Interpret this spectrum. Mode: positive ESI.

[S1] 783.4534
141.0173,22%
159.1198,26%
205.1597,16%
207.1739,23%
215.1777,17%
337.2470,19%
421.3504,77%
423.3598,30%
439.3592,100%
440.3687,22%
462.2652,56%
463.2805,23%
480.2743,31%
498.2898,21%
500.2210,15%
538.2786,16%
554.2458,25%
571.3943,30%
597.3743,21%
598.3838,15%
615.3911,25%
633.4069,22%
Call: Tentative composition C41H67O14+. This scan alone may not settle the call. It comes off at 4.5 min.
Annotated peaks: 633.4069 = C29H61O14+; 598.3838 = C36H54O7+•; 538.2786 = C28H42O10+•; 480.2743 = C26H40O8+•; 439.3592 = C30H47O2+; 423.3598 = C30H47O+; 421.3504 = C23H49O6+; 207.1739 = C14H23O+; 205.1597 = C14H21O+; 141.0173 = C6H5O4+

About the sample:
Source: Mus musculus
Acquired on: maXis
Preparation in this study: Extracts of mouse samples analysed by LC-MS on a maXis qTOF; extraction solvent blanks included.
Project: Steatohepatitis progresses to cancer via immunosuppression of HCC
